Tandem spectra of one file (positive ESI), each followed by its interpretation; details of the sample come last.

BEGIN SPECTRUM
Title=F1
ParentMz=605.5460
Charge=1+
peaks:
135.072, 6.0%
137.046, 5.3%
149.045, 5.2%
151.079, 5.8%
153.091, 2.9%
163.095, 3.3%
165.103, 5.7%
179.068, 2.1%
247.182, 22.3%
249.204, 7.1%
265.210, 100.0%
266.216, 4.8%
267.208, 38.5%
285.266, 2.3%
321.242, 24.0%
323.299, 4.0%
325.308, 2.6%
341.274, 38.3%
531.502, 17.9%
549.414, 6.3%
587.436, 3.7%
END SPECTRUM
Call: Ion formula probably C39H73O4+. Eluted at 30.2 min.

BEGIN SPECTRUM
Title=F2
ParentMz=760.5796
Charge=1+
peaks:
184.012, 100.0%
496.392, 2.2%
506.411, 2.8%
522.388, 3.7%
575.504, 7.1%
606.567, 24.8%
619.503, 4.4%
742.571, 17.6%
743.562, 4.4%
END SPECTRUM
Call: Neutral losses: H2O to 742.571. Ion formula probably C42H83NO8P+. A better scan would help confirm this. Eluted at 30.2 min.

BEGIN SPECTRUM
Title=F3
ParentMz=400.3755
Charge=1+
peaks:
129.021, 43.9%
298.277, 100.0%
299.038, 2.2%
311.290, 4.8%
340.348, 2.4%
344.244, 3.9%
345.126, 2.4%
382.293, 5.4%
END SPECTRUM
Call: Ion formula probably C24H50NO3+. Eluted at 30.3 min.

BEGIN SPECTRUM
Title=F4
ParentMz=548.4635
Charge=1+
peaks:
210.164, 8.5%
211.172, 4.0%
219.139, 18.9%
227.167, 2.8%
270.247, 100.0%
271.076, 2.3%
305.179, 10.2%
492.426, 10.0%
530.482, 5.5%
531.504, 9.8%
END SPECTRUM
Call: Ion formula probably C34H62NO4+. A better scan would help confirm this. Eluted at 30.3 min.

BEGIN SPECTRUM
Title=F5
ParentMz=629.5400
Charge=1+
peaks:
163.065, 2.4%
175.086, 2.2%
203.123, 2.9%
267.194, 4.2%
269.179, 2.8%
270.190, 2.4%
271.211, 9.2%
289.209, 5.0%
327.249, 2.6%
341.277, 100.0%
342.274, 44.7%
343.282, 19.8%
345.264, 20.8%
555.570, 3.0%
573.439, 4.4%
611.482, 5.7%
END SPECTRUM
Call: Formula candidates: C36H73N2O6+ (score 0.14, explains 69%). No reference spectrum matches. Eluted at 30.4 min.

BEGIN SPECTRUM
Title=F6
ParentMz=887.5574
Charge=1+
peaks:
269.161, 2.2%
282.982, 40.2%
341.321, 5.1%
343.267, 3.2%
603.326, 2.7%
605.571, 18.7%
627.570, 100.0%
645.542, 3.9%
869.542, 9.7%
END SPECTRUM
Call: Ion formula probably C47H84O13P+. A better scan would help confirm this. Eluted at 30.4 min.

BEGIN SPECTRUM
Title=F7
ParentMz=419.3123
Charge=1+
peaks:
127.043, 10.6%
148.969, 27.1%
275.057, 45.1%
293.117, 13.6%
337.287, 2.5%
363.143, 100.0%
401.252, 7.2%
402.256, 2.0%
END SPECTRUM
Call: The ion is C26H43O4+. A better scan would help confirm this. Much of the strong signal is not assigned to this ion. Eluted at 30.5 min.

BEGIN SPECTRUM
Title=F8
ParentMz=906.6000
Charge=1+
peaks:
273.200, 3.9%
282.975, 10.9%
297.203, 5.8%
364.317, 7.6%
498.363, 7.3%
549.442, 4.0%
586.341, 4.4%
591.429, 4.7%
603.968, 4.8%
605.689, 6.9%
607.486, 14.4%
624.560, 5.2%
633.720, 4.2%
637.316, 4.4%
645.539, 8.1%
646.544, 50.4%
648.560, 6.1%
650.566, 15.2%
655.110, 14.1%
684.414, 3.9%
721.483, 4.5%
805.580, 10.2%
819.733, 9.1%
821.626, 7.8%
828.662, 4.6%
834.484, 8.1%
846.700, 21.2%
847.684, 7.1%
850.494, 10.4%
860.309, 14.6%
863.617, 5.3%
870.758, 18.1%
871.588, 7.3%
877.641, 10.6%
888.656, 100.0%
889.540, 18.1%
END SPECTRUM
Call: Ion formula probably C47H89NO13P+. Much of the strong signal is not assigned to this ion. Eluted at 30.7 min.

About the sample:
Source: Homo sapiens
Instrument: LTQ Orbitrap Velos
Preparation in this study: Lipids extracted from infected cells; LC-MS on LTQ Orbitrap Velos in positive ionization mode.
Run details: material: cells; method: lipidomics, positive ionization, LTQ Orbitrap Velos; strain: 2B4; time: 0 h post-infection; treatment: icSARS-CoV delta ORF6 mutant infection; dose: MOI 5
Title: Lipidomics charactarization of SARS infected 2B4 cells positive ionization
